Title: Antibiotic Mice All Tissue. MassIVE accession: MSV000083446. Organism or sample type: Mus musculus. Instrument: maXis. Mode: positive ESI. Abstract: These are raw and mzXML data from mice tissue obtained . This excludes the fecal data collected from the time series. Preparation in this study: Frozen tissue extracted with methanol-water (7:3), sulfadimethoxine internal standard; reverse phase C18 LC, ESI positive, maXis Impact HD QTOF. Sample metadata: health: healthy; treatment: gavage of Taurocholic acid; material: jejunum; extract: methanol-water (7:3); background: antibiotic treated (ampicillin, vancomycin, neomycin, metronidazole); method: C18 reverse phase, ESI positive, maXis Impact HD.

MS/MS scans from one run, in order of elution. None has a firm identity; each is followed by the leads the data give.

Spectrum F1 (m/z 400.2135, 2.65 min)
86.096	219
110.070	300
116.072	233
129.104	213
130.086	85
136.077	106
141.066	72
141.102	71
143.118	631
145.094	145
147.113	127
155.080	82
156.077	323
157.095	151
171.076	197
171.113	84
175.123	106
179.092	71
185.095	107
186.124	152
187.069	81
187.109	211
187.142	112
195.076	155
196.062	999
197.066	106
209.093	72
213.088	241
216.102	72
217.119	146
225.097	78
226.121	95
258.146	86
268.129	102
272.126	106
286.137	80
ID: Fragments with one fitting formula: 143.118 C7H15N2O+, 86.096 C5H12N+. Often a marker: 86.096 (leucine or isoleucine immonium); isomers are possible. Formula: undetermined. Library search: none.

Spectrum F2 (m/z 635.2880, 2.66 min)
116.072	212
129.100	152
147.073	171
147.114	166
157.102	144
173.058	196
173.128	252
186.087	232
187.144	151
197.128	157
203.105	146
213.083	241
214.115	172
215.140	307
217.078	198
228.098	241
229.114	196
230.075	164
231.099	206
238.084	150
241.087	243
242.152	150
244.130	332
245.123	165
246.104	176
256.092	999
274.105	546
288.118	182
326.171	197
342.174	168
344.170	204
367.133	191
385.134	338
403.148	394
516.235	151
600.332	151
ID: Likely formula C25H42N6O13 ([M+H]+, ion C25H43N6O13+). Likely class: Polypeptides. A better scan would help confirm this. Estimated probability 0.87.
Peaks:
157.102 = C12H13+
173.128 = C8H17N2O2+
186.087 = C7H12N3O3+
187.144 = C9H19N2O2+
197.128 = C10H17N2O2+
213.083 = C4H13N4O6+
215.140 = C10H19N2O3+
228.098 = C9H14N3O4+
229.114 = C5H17N4O6+
241.087 = C15H13O3+
244.130 = C10H18N3O4+
245.123 = C9H17N4O4+
256.092 = C10H14N3O5+
288.118 = C11H18N3O6+
326.171 = C15H24N3O5+
342.174 = C13H28NO9+
403.148 = C15H23N4O9+
516.235 = C19H38N3O13+

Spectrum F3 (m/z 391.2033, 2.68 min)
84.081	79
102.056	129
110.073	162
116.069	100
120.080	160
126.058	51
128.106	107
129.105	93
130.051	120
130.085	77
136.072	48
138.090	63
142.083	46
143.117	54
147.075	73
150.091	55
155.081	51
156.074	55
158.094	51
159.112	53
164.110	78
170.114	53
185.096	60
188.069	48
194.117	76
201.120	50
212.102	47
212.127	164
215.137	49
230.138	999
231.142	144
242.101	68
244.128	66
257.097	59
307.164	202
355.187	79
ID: Fragments with one fitting formula: 147.075 C5H11N2O3+, 120.080 C8H10N+, 116.069 C5H10NO2+, 102.056 C4H8NO2+, 84.081 C5H10N+. Often a marker: 120.080 (phenylalanine immonium); isomers are possible. Formula: undetermined. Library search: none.

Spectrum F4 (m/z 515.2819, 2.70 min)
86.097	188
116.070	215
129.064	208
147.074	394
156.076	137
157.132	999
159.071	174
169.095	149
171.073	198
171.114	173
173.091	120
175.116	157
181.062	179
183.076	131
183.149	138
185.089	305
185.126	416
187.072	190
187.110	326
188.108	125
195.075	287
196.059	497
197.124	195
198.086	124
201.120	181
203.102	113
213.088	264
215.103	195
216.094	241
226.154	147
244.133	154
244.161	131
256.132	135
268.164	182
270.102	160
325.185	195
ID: Fragments with one fitting formula: 116.070 C5H10NO2+, 86.097 C5H12N+. Often a marker: 86.097 (leucine or isoleucine immonium); isomers are possible. Formula: undetermined. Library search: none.

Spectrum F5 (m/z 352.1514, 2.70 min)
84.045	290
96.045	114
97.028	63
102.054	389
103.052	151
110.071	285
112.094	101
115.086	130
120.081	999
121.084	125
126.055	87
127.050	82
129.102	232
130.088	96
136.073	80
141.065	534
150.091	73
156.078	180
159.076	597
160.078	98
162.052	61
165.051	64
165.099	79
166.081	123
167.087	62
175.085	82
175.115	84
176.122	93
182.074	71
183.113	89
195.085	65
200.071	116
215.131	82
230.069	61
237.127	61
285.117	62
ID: Likely formula C16H21N3O6 ([M+H]+, ion C16H22N3O6+). Estimated probability 0.71.
Ranked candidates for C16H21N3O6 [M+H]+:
Glu-Gly-Phe, NC(CCC(=O)O)C(=O)NCC(=O)NC(Cc1ccccc1)C(=O)O, p=0.32
Gly-Glu-Phe, NCC(=O)NC(CCC(=O)O)C(=O)NC(Cc1ccccc1)C(=O)O, p=0.06
Ala-Asp-Phe, CC(N)C(=O)NC(CC(=O)O)C(=O)NC(Cc1ccccc1)C(=O)O, p=0.04
Phe-Glu-Gly, NC(Cc1ccccc1)C(=O)NC(CCC(=O)O)C(=O)NCC(=O)O, p=0.03
none of these, p=0.55
Peaks:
84.045 = C4H6NO+
96.045 = C5H6NO+
97.028 = C5H5O2+
102.054 = C4H8NO2+
110.071 = C5H8N3+
115.086 = C5H11N2O+
120.081 = C8H10N+
126.055 = C6H8NO2+
127.050 = C5H7N2O2+
129.102 = C6H13N2O+
141.065 = C6H9N2O2+
150.091 = C9H12NO+
159.076 = C6H11N2O3+
165.051 = C4H9N2O5+
166.081 = C4H12N3O4+
183.113 = C9H15N2O2+
200.071 = C12H10NO2+

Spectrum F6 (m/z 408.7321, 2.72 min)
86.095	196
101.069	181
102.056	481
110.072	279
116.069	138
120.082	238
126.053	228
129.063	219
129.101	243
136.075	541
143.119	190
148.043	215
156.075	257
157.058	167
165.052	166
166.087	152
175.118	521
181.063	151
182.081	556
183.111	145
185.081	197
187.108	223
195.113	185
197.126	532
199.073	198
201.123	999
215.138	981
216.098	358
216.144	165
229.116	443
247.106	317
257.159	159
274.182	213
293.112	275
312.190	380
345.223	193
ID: Fragments with one fitting formula: 102.056 C4H8NO2+, 86.095 C5H12N+. Often a marker: 86.095 (leucine or isoleucine immonium); isomers are possible. Formula: undetermined. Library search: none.

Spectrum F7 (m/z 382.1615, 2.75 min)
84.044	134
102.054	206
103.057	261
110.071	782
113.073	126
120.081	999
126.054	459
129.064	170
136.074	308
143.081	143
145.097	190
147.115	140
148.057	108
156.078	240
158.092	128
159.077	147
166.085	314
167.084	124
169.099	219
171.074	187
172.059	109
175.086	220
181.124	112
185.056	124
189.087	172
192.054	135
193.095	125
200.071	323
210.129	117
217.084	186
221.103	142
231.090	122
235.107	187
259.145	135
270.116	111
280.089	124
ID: Tentatively Thr-Asp-Phe, CC(O)C(N)C(=O)NC(CC(=O)O)C(=O)NC(Cc1ccccc1)C(=O)O or a related isomer (C17H23N3O7, [M+H]+). A better scan would help confirm this. Estimated probability 0.53.
Ranked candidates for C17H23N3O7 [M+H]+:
Thr-Asp-Phe, CC(O)C(N)C(=O)NC(CC(=O)O)C(=O)NC(Cc1ccccc1)C(=O)O, p=0.53
none of these, p=0.47
Peaks:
84.044 = C4H6NO+
102.054 = C4H8NO2+
110.071 = C5H8N3+
120.081 = C8H10N+
126.054 = C6H8NO2+
136.074 = C8H10NO+
143.081 = C6H11N2O2+
145.097 = C6H13N2O2+
158.092 = C6H12N3O2+
159.077 = C6H11N2O3+
166.085 = C9H12NO2+
167.084 = C13H11+
172.059 = C7H10NO4+
175.086 = C10H11N2O+
185.056 = C7H9N2O4+
189.087 = C7H13N2O4+
193.095 = C10H13N2O2+
200.071 = C12H10NO2+
217.084 = C13H13O3+
221.103 = C9H17O6+
231.090 = C16H11N2+
235.107 = C12H15N2O3+
259.145 = C15H19N2O2+

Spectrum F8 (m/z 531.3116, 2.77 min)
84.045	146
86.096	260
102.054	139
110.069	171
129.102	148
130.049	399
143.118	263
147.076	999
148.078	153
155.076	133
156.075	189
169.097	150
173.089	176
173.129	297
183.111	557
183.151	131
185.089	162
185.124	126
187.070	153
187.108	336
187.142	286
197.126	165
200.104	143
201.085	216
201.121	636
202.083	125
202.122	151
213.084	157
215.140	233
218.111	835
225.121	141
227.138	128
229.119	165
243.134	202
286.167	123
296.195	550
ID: Fragments with one fitting formula: 147.076 C5H11N2O3+, 102.054 C4H8NO2+, 86.096 C5H12N+, 84.045 C4H6NO+. Often a marker: 86.096 (leucine or isoleucine immonium); isomers are possible. Formula: undetermined. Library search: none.

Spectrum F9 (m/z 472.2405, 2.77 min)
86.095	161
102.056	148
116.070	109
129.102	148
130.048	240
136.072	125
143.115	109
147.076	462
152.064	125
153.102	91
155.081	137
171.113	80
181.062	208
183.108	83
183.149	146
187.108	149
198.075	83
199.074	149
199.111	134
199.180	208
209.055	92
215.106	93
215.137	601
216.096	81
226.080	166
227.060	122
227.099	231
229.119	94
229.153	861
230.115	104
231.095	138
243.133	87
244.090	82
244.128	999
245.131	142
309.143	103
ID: Ion formula probably C20H34N5O8+. This ion alone may not settle the call. Estimated probability 0.53.
Peaks:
86.095 = C5H12N+
116.070 = C5H10NO2+
129.102 = C6H13N2O+
136.072 = C3H10N3O3+
147.076 = C5H11N2O3+
153.102 = C8H13N2O+
155.081 = C7H11N2O2+
171.113 = C8H15N2O2+
181.062 = C11H7N3+•
183.108 = C4H15N4O4+
183.149 = C10H19N2O+
187.108 = C8H15N2O3+
198.075 = C9H12NO4+
199.111 = C14H15O+
199.180 = C11H23N2O+
209.055 = C9H9N2O4+
215.106 = C14H15O2+
216.096 = C8H14N3O4+
229.119 = C10H17N2O4+
229.153 = C11H21N2O3+
231.095 = C7H13N5O4+•
243.133 = C11H19N2O4+
244.090 = C9H14N3O5+
244.128 = C10H18N3O4+
309.143 = C15H21N2O5+

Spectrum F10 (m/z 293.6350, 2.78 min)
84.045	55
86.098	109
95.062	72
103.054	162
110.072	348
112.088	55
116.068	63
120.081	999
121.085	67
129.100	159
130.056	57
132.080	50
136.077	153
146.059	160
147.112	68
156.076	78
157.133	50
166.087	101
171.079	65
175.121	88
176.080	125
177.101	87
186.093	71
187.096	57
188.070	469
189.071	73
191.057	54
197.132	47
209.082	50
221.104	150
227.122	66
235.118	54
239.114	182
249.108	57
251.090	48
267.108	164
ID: Fragments with one fitting formula: 84.045 C4H6NO+. Formula: undetermined. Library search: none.

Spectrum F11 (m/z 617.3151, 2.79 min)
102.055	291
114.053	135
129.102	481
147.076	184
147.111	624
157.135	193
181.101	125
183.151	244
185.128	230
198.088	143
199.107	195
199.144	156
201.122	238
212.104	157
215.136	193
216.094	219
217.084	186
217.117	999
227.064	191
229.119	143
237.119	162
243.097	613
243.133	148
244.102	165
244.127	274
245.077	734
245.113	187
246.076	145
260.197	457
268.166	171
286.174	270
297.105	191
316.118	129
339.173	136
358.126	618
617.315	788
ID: Likely formula C26H44N6O11 ([M+H]+, ion C26H45N6O11+). A better scan would help confirm this. Estimated probability 0.77.
Peaks:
102.055 = C4H8NO2+
129.102 = C6H13N2O+
147.076 = C5H11N2O3+
181.101 = C14H13+
185.128 = C9H17N2O2+
199.107 = C9H15N2O3+
199.144 = C10H19N2O2+
201.122 = C9H17N2O3+
237.119 = C7H17N4O5+
244.127 = C8H16N6O3+•
260.197 = C12H26N3O3+
358.126 = C14H20N3O8+
617.315 = C26H45N6O11+ (precursor)

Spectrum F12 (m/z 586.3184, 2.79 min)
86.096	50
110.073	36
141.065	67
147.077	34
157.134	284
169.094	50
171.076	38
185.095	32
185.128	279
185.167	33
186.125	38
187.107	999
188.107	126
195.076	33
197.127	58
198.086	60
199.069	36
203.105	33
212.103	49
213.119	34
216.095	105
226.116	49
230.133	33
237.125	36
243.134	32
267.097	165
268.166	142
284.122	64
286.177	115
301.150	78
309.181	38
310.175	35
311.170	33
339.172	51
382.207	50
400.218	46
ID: Likely formula C25H43N7O9 ([M+H]+, ion C25H44N7O9+). Likely class: Polypeptides. Estimated probability 0.90.
Peaks:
86.096 = C5H12N+
141.065 = C6H9N2O2+
157.134 = C8H17N2O+
185.128 = C9H17N2O2+
187.107 = C8H15N2O3+
197.127 = C10H17N2O2+
212.103 = C9H14N3O3+
268.166 = C13H22N3O3+
400.218 = C17H30N5O6+

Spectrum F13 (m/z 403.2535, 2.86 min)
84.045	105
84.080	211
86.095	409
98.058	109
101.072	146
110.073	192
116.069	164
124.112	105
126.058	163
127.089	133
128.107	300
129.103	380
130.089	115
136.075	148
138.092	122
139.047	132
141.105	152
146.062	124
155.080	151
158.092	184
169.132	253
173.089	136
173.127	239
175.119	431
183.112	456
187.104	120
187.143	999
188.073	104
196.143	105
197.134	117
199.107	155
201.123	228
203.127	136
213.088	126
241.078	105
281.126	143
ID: Ion formula probably C18H35N4O6+. A better scan would help confirm this. Estimated probability 0.72.
Peaks:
84.045 = C4H6NO+
84.080 = C5H10N+
124.112 = C8H14N+
128.107 = C7H14NO+
129.103 = C6H13N2O+
136.075 = C8H10NO+
138.092 = C8H12NO+
155.080 = C7H11N2O2+
158.092 = C6H12N3O2+
169.132 = C9H17N2O+
173.127 = C8H17N2O2+
175.119 = C6H15N4O2+
183.112 = C9H15N2O2+
187.143 = C9H19N2O2+
196.143 = C10H18N3O+
199.107 = C9H15N2O3+
201.123 = C9H17N2O3+
213.088 = C12H11N3O+•

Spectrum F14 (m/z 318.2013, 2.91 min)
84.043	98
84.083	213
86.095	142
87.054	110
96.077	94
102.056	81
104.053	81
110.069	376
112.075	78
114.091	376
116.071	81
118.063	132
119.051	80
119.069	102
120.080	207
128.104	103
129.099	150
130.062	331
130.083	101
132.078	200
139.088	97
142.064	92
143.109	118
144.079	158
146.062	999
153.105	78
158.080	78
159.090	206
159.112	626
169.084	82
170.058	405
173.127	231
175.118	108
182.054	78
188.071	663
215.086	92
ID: Likely formula C14H27N3O5 ([M+H]+, ion C14H28N3O5+). Estimated probability 0.90.
Peaks:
84.043 = C4H6NO+
86.095 = C5H12N+
87.054 = C3H7N2O+
114.091 = C6H12NO+
116.071 = C5H10NO2+
119.069 = C5H11O3+
120.080 = C8H10N+
142.064 = C10H8N+
158.080 = C7H12NO3+
159.090 = C10H11N2+
159.112 = C7H15N2O2+
170.058 = C8H10O4+•
173.127 = C8H17N2O2+

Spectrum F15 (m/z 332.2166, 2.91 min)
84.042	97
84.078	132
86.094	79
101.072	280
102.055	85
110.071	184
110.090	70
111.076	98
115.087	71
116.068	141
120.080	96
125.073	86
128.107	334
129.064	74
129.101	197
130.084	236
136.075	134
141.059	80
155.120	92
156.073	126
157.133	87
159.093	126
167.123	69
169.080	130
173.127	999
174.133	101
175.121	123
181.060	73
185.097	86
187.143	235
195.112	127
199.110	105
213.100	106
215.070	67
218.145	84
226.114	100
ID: Ion formula probably C15H30N3O5+. A better scan would help confirm this.

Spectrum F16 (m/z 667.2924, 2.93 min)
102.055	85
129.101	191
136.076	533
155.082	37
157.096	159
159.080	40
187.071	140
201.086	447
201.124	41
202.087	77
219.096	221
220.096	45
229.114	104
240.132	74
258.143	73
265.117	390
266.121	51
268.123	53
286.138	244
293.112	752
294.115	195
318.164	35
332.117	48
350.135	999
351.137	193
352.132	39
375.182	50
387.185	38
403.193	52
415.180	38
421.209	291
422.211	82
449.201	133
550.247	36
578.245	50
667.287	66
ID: Likely formula C29H42N6O12 ([M+H]+, ion C29H43N6O12+). Estimated probability 0.88.
Ranked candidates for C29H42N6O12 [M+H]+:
CC(NC(=O)C(CCC(=O)O)NC(=O)C(NC(=O)CNC(=O)C(CCC(=O)O)NC(=O)C(N)Cc1ccc(O)cc1)C(C)C)C(=O)O (in silico), p=0.18
none of these, p=0.82
Peaks:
102.055 = C4H8NO2+
129.101 = C6H13N2O+
136.076 = C8H10NO+
157.096 = C7H13N2O2+
201.086 = C8H13N2O4+
201.124 = C9H17N2O3+
219.096 = C8H15N2O5+
220.096 = C12H14NO3+
229.114 = C5H17N4O6+
265.117 = C13H17N2O4+
268.123 = C7H18N5O6+
578.245 = C26H36N5O10+ loss of C3H7NO2
667.287 = C29H43N6O12+ (precursor)
